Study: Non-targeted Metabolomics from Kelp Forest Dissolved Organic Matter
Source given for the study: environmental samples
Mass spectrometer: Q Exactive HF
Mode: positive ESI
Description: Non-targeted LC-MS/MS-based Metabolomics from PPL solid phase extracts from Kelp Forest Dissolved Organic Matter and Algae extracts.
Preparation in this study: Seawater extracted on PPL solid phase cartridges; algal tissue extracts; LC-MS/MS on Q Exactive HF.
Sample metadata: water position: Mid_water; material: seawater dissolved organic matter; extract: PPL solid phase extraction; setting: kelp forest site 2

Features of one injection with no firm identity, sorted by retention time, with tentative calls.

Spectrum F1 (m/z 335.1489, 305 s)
strong (>30%): 107.086 [C8H11+] 145.101 [C11H13+] 157.101 [C12H13+] 159.081 [C11H11O+] 159.117 [C12H15+] 161.096 [C11H13O+] 173.096 [C12H13O+] 185.096 [C13H13O+] 187.111 [C13H15O+] 201.091 [C13H13O2+] 201.128 [C14H17O+] 211.112 [C15H15O+] 215.106 [C14H15O2+] 229.086 [C14H13O3+] 229.122 [C15H17O2+] 243.137 257.118 [C16H17O3+ (loss of C2H6O3)] 271.133 [C17H19O3+ (loss of CH2O2 + H2O)] 275.129 [C16H19O4+ (loss of C2H4O2)] 289.144 [C17H21O4+ (loss of CH2O2)] 317.139 [C18H21O5+ (loss of H2O)] 335.150 [C18H23O6+ (precursor)]
Annotation: Ion C18H23O6+, likely [M+H]+ of C18H22O6; structure open. (p = 0.76)

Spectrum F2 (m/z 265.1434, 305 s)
strong (>30%): 107.086 [C8H11+] 119.086 [C9H11+] 131.086 [C10H11+] 133.101 [C10H13+] 135.081 [C9H11O+] 145.101 [C11H13+] 149.096 [C10H13O+] 159.081 [C11H11O+] 159.117 [C12H15+] 161.096 [C11H13O+] 163.076 [C10H11O2+] 173.096 [C12H13O+ (loss of C3H8O3)] 177.091 [C11H13O2+ (loss of C4H8O2)] 187.112 [C13H15O+ (loss of C2H6O3)] 191.070 [C11H11O3+ (loss of C4H10O)] 191.106 [C12H15O2+ (loss of C3H6O2)] 205.086 [C12H13O3+ (loss of C3H8O)] 205.122 219.099 219.137 247.133 [C15H19O3+ (loss of H2O)] 265.144 [C15H21O4+ (precursor)]
Annotation: Ion C15H21O4+, likely [M+H]+ of C15H20O4; structure open. (p = 0.84)

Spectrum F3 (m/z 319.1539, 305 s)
strong (>30%): 143.086 [C11H11+] 157.101 [C12H13+] 159.081 [C11H11O+] 159.117 [C12H15+] 171.080 [C12H11O+] 171.117 [C13H15+] 173.096 [C12H13O+] 185.096 [C13H13O+] 185.133 [C14H17+] 187.112 [C13H15O+] 199.112 [C14H15O+] 203.107 [C13H15O2+] 213.091 [C14H13O2+] 213.127 227.108 [C15H15O2+ (loss of C3H8O3)] 227.144 [C16H19O+ (loss of C2H4O4)] 241.122 [C16H17O2+ (loss of C2H6O3)] 255.138 [C17H19O2+ (loss of CH2O2 + H2O)] 259.134 [C16H19O3+ (loss of C2H4O2)] 273.149 [C17H21O3+ (loss of CH2O2)] 301.143 319.155 [C18H23O5+ (precursor)]
Annotation: Ion C18H23O5+, likely [M+H]+ of C18H22O5; structure open. (p = 0.84)

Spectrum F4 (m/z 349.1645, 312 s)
strong (>30%): 145.101 [C11H13+] 157.101 [C12H13+] 159.081 [C11H11O+] 171.117 [C13H15+] 173.097 [C12H13O+] 185.096 [C13H13O+] 187.112 [C13H15O+] 197.097 [C14H13O+] 201.092 [C13H13O2+] 211.112 [C15H15O+] 215.107 [C14H15O2+] 225.127 229.123 [C15H17O2+] 243.100 243.137 271.097 [C16H15O4+ (loss of C3H10O2)] 271.133 [C17H19O3+ (loss of C2H6O3)] 285.148 [C18H21O3+ (loss of CH2O2 + H2O)] 303.159 [C18H23O4+ (loss of CH2O2)] 313.081 331.155 [C19H23O5+ (loss of H2O)] 349.167 [C19H25O6+ (precursor)]
Annotation: Ion C19H25O6+, likely [M+H]+ of C19H24O6; structure open. (p = 0.83)

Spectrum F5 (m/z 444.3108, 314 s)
strong (>30%): 74.097 [C4H12N+] 444.311 [C27H42NO4+ (precursor)]
medium (5-30%): 195.102 [C11H15O3+] 232.169 [C15H22NO+] 264.195
weak (<5%): 57.071 [C4H9+] 110.097 [C7H12N+] 126.128 [C8H16N+] 135.081 [C9H11O+] 137.096 [C9H13O+] 163.076 [C10H11O2+] 218.018
Annotation: Tentative composition C27H42NO4+. (p = 0.84)

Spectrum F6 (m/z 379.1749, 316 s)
strong (>30%): 109.065 [C7H9O+] 145.101 [C11H13+] 157.102 [C12H13+] 161.096 [C11H13O+] 171.116 [C13H15+] 185.096 187.112 [C13H15O+] 199.112 [C14H15O+] 213.091 [C14H13O2+] 213.127 [C15H17O+] 215.107 [C14H15O2+] 227.106 241.123 [C16H17O2+] 255.105 255.137 273.117 273.149 [C17H21O3+] 291.133 301.110 301.143 315.159 [C19H23O4+ (loss of CH2O2 + H2O)] 361.170
Annotation: Ion formula C20H27O7+; adduct and structure open. (p = 0.97)

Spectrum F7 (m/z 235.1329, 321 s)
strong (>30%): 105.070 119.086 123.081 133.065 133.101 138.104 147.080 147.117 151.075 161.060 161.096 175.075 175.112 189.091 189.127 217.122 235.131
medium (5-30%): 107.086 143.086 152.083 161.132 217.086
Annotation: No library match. No formula scored well. Precursor loses H2O to 217.122, CH2O2 to 189.127, C2H6O to 189.091, C2H4O2 to 175.112. By mass alone: 161.096 C11H13O+, 147.080 C10H11O+, 143.086 C11H11+, 133.101 C10H13+, 133.065 C9H9O+, 123.081 C8H11O+, 119.086 C9H11+, 107.086 C8H11+, 105.070 C8H9+.

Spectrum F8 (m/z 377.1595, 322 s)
strong (>30%): 211.112 [C15H15O+] 225.128 [C16H17O+] 229.122 [C15H17O2+] 239.106 [C16H15O2+] 253.123 [C17H17O2+] 271.133 285.149 [C18H21O3+ (loss of C2H4O4)] 299.128 [C18H19O4+ (loss of C2H6O3)] 313.144 [C19H21O4+ (loss of CH2O2 + H2O)] 331.154 [C19H23O5+ (loss of CH2O2)] 359.147 377.159 [C20H25O7+ (precursor)]
medium (5-30%): 74.097 183.117 [C14H15+] 197.097 [C14H13O+] 199.112 [C14H15O+] 215.107 [C14H15O2+] 225.092 [C15H13O2+] 243.102 [C15H15O3+] 243.138 257.118 [C16H17O3+] 267.138 [C18H19O2+]
Annotation: Ion C20H25O7+, likely [M+H]+ of C20H24O7; structure open. (p = 0.88)

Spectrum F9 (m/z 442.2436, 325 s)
strong (>30%): 74.097 [C4H12N+]
medium (5-30%): 57.071 [C4H9+] 104.107 [C5H14NO+] 410.226
Annotation: Tentative composition C22H36NO8+. (p = 0.54)

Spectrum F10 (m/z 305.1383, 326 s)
strong (>30%): 143.085 [C11H11+] 145.101 [C11H13+] 157.101 [C12H13+] 171.117 [C13H15+] 173.096 [C12H13O+] 185.096 [C13H13O+] 185.132 [C14H17+] 199.112 [C14H15O+] 203.106 [C13H15O2+] 213.091 [C14H13O2+ (loss of C3H8O3)] 213.127 217.122 [C14H17O2+ (loss of C3H4O3)] 223.858 225.856 227.107 [C15H15O2+ (loss of C2H6O3)] 231.138 [C15H19O2+ (loss of C2H2O3)] 241.123 [C16H17O2+ (loss of CH2O2 + H2O)] 245.117 [C15H17O3+ (loss of C2H4O2)] 259.133 [C16H19O3+ (loss of CH2O2)] 305.138 [C17H21O5+ (precursor)]
medium (5-30%): 133.101 [C10H13+] 159.117 [C12H15+]
Annotation: Ion formula C17H21O5+; adduct and structure open. (p = 1.00)

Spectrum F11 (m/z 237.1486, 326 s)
strong (>30%): 135.081 [C9H11O+] 149.096 [C10H13O+ (loss of C4H8O2)] 159.117 [C12H15+ (loss of C2H6O3)] 163.075 [C10H11O2+ (loss of C4H10O)] 177.091 [C11H13O2+ (loss of C3H8O)] 237.148 [C14H21O3+ (precursor)]
medium (5-30%): 93.070 [C7H9+] 105.070 [C8H9+] 107.086 [C8H11+] 109.065 [C7H9O+] 119.086 [C9H11+] 121.065 [C8H9O+] 121.101 [C9H13+] 131.086 [C10H11+] 145.101 [C11H13+ (loss of C3H8O3)] 159.080 [C11H11O+ (loss of C3H10O2)] 163.112 [C11H15O+ (loss of C3H6O2)] 177.127 [C12H17O+ (loss of C2H4O2)] 181.086 [C10H13O3+ (loss of C4H8)] 191.106 [C12H15O2+ (loss of C2H6O)] 219.100 219.138
Annotation: Ion C14H21O3+, likely [M+H]+ of C14H20O3; structure open. (p = 0.71)

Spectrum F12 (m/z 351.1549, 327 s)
strong (>30%): 245.092
medium (5-30%): 107.086 [C8H11+] 119.086 [C9H11+] 143.085 [C11H11+] 145.102 [C11H13+] 157.101 [C12H13+] 159.081 [C11H11O+] 171.117 [C13H15+] 173.096 [C12H13O+] 185.096 [C13H13O+] 187.112 [C13H15O+] 189.090 199.111 213.091 [C14H13O2+] 217.122 [C14H17O2+] 227.106 231.100 245.118 [C15H17O3+] 273.116 287.097 291.130 319.126
Annotation: Ion C17H23N2O6+, likely [M+H]+ of C17H22N2O6; structure open. (p = 0.82)

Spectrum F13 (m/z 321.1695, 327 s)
strong (>30%): 93.070 [C7H9+] 105.070 [C8H9+] 119.086 [C9H11+] 121.065 [C8H9O+] 131.086 [C10H11+] 145.101 [C11H13+] 147.081 [C10H11O+] 157.101 [C12H13+] 159.081 [C11H11O+] 159.117 [C12H15+] 173.096 [C12H13O+] 187.112 [C13H15O+] 201.091 [C13H13O2+] 201.127 215.107 [C14H15O2+] 321.170 [C18H25O5+ (precursor)]
medium (5-30%): 69.034 [C4H5O+] 81.070 [C6H9+] 107.086 [C8H11+] 143.085 [C11H11+] 171.117 [C13H15+] 229.122 [C15H17O2+ (loss of C3H8O3)]
Annotation: Ion C18H25O5+, likely [M+H]+ of C18H24O5; structure open. (p = 0.78)

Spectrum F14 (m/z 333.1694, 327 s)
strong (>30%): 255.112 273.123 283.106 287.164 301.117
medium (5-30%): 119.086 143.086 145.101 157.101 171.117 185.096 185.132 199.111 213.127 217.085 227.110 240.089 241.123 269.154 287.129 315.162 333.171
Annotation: Tentative composition C19H25O5+. The call may need more than this one scan.

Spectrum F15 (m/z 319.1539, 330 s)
strong (>30%): 122.060 136.076 150.055 171.117 [C13H15+] 173.096 [C12H13O+] 185.096 [C13H13O+] 199.112 [C14H15O+] 213.092 [C14H13O2+] 213.127 [C15H17O+] 259.133 [C16H19O3+ (loss of C2H4O2)] 273.149 [C17H21O3+ (loss of CH2O2)] 301.144 [C18H21O4+ (loss of H2O)] 319.154 [C18H23O5+ (precursor)]
medium (5-30%): 143.086 [C11H11+] 157.101 [C12H13+] 159.117 [C12H15+] 185.133 [C14H17+] 217.122 [C14H17O2+] 227.106 227.143 [C16H19O+ (loss of C2H4O4)] 231.138 241.123 [C16H17O2+ (loss of C2H6O3)]
Annotation: Ion formula C18H23O5+; adduct and structure open. (p = 0.99)

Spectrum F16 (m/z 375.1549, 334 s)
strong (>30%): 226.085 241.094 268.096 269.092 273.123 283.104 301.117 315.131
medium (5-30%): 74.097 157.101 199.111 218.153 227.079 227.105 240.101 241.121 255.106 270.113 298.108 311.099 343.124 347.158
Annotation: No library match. No formula scored well. By mass alone: 157.101 C12H13+, 74.097 C4H12N+.

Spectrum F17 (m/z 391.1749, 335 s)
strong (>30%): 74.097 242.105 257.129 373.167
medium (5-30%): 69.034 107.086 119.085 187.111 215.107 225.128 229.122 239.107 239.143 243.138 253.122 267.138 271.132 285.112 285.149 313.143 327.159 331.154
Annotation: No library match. No formula scored well. Precursor loses C2H4O2 to 331.154, CH2O2 + H2O to 327.159, C6H10O5 to 229.122. By mass alone: 119.085 C9H11+, 107.086 C8H11+, 74.097 C4H12N+, 69.034 C4H5O+.

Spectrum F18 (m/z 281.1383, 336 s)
strong (>30%): 105.070 [C8H9+] 119.086 [C9H11+] 133.101 [C10H13+] 135.081 [C9H11O+] 147.080 [C10H11O+] 147.117 [C11H15+] 151.075 [C9H11O2+] 161.060 [C10H9O2+] 161.096 [C11H13O+] 175.076 [C11H11O2+] 175.112 [C12H15O+] 189.091 [C12H13O2+ (loss of C3H8O3)] 189.128 [C13H17O+ (loss of C2H4O4)] 193.122 [C12H17O2+ (loss of C3H4O3)] 203.107 [C13H15O2+ (loss of C2H6O3)] 207.101 217.123 [C14H17O2+ (loss of CH2O2 + H2O)] 221.116 235.132 249.112 263.127 281.139 [C15H21O5+ (precursor)]
Annotation: Ion C15H21O5+, likely [M+H]+ of C15H20O5; structure open. (p = 0.87)

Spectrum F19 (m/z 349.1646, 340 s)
strong (>30%): 107.086 [C8H11+] 119.086 [C9H11+] 157.101 [C12H13+] 159.080 [C11H11O+] 171.117 [C13H15+] 173.096 [C12H13O+] 187.112 [C13H15O+] 199.112 [C14H15O+] 201.091 [C13H13O2+] 201.127 215.106 225.128 [C16H17O+] 229.122 243.104 243.137 257.118 [C16H17O3+ (loss of C3H8O3)] 257.154 [C17H21O2+ (loss of C2H4O4)] 271.133 [C17H19O3+ (loss of C2H6O3)] 285.148 [C18H21O3+ (loss of CH2O2 + H2O)] 303.160 [C18H23O4+ (loss of CH2O2)] 331.154 349.167 [C19H25O6+ (precursor)]
Annotation: Ion C19H25O6+, likely [M+H]+ of C19H24O6; structure open. (p = 0.81)

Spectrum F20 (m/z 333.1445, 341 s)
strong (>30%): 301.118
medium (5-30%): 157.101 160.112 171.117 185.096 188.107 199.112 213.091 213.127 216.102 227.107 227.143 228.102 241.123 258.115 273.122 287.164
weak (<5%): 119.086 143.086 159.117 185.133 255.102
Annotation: Ion C17H21N2O5+, likely [M+H]+ of C17H20N2O5; structure open.

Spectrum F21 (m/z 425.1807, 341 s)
strong (>30%): 74.097
medium (5-30%): 93.070 [C7H9+] 95.049 [C6H7O+] 107.086 [C8H11+] 109.065 [C7H9O+] 119.086 [C9H11+] 135.081 [C9H11O+] 159.081 [C11H11O+] 169.101 [C13H13+] 171.117 [C13H15+] 173.096 [C12H13O+] 185.096 [C13H13O+] 191.107 [C12H15O2+] 201.091 [C13H13O2+] 215.106 [C14H15O2+] 227.106 241.121 255.137 269.116 273.113 [C16H17O4+] 329.139 [C19H21O5+ (loss of C2H8O4)] 425.179 [C21H29O9+ (precursor)]
Annotation: Tentative composition C21H29O9+. (p = 0.84).
Candidates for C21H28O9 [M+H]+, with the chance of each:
  21% neosolaniol, CC(=O)OCC12CC(OC(C)=O)C(C)=CC1OC1C(O)C(OC(C)=O)C2(C)C12CO2
  79% other

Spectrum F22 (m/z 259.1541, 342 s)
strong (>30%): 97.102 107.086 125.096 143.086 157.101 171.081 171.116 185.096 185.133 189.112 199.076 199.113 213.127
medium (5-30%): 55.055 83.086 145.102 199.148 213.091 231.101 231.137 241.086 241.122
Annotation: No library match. No formula scored well. Precursor loses C6H10O5 to 97.102. By mass alone: 125.096 C8H13O+, 107.086 C8H11+, 97.102 C7H13+, 83.086 C6H11+.
